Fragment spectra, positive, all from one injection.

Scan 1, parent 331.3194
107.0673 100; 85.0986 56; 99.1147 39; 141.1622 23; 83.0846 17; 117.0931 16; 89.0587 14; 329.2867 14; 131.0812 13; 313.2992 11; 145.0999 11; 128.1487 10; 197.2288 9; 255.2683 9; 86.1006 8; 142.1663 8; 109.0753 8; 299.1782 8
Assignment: Tentative composition C20H43O3+. Some main peaks are unassigned, so the spectrum may be mixed. Elutes at 11.0 min.

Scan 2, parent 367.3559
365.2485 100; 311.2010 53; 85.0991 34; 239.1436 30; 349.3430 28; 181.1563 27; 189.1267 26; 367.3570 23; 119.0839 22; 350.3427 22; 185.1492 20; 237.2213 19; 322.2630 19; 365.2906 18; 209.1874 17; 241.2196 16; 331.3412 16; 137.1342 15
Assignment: Tentative composition C24H47O2+. Some main peaks are unassigned, so the spectrum may be mixed. Elutes at 11.3 min.

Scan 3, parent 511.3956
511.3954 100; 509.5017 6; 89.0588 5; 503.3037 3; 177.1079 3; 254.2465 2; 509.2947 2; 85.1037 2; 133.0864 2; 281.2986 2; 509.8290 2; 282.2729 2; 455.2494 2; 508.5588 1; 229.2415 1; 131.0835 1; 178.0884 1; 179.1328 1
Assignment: Tentative composition C28H56NaO6+. Another ion of the same compound would help confirm this. Elutes at 11.1 min.

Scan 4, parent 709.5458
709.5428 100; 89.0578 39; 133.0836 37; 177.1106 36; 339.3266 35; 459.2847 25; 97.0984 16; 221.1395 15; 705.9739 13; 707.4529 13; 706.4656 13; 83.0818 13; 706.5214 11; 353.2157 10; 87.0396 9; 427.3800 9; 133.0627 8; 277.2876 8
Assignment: Tentative composition C38H77O11+. Elutes at 11.0 min.

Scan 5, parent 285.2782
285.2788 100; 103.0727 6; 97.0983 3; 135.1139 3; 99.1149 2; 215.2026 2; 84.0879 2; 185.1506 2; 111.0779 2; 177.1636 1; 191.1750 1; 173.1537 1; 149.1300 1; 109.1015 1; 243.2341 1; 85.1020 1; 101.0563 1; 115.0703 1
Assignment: No formula scored well. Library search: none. Elutes at 11.2 min.

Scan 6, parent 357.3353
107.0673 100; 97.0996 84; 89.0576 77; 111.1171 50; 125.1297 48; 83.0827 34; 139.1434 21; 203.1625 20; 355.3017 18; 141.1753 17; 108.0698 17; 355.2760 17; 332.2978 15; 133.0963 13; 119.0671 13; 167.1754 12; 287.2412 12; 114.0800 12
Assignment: Fragments with one fitting formula: 133.0963 C5H13N2O2+. No formula scored well. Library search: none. Elutes at 11.1 min.

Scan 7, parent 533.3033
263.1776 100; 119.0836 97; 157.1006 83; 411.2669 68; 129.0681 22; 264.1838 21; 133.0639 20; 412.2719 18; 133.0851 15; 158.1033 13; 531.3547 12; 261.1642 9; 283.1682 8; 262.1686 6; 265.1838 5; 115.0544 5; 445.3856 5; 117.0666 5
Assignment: Fragments with one fitting formula: 157.1006 C12H13+, 133.0851 C6H13O3+. No formula scored well. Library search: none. Elutes at 11.2 min.

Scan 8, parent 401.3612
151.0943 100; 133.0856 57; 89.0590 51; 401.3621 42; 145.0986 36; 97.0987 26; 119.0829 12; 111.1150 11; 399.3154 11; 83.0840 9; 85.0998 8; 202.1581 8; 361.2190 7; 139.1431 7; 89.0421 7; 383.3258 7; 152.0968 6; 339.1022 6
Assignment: C24H49O4+; most likely C24H48O4 as [M+H]+. No structure assigned. Some main peaks are unassigned, so the spectrum may be mixed. Elutes at 11.1 min.

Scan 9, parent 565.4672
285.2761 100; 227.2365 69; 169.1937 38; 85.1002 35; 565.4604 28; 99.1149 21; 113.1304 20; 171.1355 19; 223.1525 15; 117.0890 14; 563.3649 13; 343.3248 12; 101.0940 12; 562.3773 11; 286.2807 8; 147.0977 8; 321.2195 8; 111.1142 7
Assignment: Tentative composition C31H65O8+. Elutes at 11.0 min.

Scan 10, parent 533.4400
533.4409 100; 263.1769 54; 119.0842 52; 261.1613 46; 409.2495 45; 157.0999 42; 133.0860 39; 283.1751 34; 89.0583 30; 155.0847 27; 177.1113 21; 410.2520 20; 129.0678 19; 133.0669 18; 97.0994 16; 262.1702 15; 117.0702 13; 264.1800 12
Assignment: Formula candidates: C30H61O7+ (score 0.53, explains 45%). Top candidate: [M+H]+ of C30H60O7. Under C30H61O7+: peaks explained: 157.0999 C12H13+, 155.0847 C12H11+, 119.0842 C9H11+. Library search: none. Elutes at 11.1 min.

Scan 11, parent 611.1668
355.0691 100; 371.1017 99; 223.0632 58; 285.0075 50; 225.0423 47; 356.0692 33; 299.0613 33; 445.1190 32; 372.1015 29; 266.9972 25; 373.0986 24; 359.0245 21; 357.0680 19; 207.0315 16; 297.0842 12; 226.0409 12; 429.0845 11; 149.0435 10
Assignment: Reads as siloxane background ion. (p = 0.95). Elutes at 11.2 min.

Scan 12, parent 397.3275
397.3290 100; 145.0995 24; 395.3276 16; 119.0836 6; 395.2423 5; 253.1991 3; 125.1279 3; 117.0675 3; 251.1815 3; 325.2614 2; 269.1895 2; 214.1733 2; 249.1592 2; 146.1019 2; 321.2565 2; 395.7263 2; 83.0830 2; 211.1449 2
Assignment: Fragments with one fitting formula: 145.0995 C11H13+. No formula scored well. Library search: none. Elutes at 11.0 min.

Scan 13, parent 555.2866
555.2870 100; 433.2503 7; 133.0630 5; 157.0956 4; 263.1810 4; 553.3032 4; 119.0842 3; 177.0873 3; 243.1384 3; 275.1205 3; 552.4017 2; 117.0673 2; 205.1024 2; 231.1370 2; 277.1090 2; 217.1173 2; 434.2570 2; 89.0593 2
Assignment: Fragments with one fitting formula: 119.0842 C9H11+, 89.0593 C4H9O2+. No formula scored well. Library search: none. Elutes at 11.2 min.

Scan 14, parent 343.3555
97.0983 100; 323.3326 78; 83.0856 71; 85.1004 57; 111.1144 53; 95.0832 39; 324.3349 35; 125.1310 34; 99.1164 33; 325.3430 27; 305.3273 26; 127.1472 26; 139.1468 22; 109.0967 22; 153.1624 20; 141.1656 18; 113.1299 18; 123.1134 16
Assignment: C22H47O2+; most likely C22H46O2 as [M+H]+. No structure assigned. Some main peaks are unassigned, so the spectrum may be mixed. Elutes at 11.1 min.

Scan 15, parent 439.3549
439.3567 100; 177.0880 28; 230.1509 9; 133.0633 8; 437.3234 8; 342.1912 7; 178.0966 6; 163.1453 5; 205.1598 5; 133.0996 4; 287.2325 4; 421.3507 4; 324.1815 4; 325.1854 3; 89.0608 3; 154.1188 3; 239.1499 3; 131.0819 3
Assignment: Fragments with one fitting formula: 133.0996 C10H13+. No formula scored well. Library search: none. Elutes at 11.2 min.

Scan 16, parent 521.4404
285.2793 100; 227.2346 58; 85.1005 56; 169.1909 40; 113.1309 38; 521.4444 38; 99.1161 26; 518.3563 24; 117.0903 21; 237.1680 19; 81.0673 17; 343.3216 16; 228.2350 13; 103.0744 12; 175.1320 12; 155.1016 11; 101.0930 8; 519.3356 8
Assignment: Fragments with one fitting formula: 117.0903 C6H13O2+, 99.1161 C7H15+, 85.1005 C6H13+. No formula scored well. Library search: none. Elutes at 11.1 min.

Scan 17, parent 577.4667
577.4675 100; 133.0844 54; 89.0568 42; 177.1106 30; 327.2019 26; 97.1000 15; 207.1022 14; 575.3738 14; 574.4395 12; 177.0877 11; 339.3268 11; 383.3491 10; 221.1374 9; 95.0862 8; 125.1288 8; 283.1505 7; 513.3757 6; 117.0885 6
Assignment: Fragments with one fitting formula: 97.1000 C7H13+. No formula scored well. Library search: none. Elutes at 11.0 min.

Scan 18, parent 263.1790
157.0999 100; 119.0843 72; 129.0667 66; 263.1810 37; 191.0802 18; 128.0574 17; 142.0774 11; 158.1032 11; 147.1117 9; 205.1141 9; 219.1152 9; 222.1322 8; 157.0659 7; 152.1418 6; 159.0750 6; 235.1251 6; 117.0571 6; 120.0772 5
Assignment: Fragments with one fitting formula: 157.0999 C12H13+, 147.1117 C6H15N2O2+, 119.0843 C9H11+. No formula scored well. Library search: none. Elutes at 11.1 min.

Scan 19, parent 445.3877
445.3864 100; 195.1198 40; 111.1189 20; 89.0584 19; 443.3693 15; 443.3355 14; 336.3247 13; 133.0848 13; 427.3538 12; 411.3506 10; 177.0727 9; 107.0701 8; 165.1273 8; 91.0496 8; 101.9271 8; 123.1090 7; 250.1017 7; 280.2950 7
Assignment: Tentative composition C26H53O5+. Elutes at 11.1 min.

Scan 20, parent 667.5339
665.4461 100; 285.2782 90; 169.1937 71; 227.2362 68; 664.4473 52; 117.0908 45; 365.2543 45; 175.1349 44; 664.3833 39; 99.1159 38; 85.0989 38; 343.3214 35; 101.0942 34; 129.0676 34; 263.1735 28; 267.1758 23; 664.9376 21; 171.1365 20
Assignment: Tentative composition C36H75O10+. This scan alone may not settle the call. Elutes at 11.3 min.

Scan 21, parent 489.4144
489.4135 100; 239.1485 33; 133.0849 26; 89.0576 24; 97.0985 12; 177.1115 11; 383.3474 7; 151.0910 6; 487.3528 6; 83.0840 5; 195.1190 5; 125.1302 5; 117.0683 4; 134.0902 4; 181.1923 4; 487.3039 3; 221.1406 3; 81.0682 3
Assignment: Tentative composition C28H57O6+. Elutes at 11.1 min.

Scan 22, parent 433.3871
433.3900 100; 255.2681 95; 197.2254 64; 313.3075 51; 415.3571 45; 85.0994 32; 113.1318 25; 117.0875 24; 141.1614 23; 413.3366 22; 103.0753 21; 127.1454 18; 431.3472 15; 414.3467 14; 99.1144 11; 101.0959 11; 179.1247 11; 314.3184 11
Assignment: Fragments with one fitting formula: 113.1318 C8H17+, 103.0753 C5H11O2+, 101.0959 C6H13O+. No formula scored well. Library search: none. Elutes at 11.3 min.

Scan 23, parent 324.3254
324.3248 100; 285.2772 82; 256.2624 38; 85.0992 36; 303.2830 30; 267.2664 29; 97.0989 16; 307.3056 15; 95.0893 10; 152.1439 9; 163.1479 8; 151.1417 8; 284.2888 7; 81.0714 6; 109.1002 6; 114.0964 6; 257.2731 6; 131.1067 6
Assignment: Precursor loses C5H8 to 256.2624. Fragments with one fitting formula: 109.1002 C8H13+. No formula scored well. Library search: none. Elutes at 11.3 min.

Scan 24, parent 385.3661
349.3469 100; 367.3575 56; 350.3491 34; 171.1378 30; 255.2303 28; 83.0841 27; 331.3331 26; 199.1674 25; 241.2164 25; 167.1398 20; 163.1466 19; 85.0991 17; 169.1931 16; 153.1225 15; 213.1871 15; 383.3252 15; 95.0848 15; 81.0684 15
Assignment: Tentative composition C24H49O3+. Another ion of the same compound would help confirm this. Elutes at 11.3 min.

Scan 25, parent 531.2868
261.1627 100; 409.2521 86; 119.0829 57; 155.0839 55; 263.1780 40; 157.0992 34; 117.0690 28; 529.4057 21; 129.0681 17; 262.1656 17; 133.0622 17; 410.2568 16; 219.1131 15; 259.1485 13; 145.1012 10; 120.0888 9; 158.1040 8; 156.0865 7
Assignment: Fragments with one fitting formula: 155.0839 C12H11+, 117.0690 C9H9+. No formula scored well. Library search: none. Elutes at 11.0 min.

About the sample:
Species named by the depositors: Sediment community
Mass spectrometer: maXis
Run details: method: maXis; extract: ethyl acetate; material: sediment extract
Study: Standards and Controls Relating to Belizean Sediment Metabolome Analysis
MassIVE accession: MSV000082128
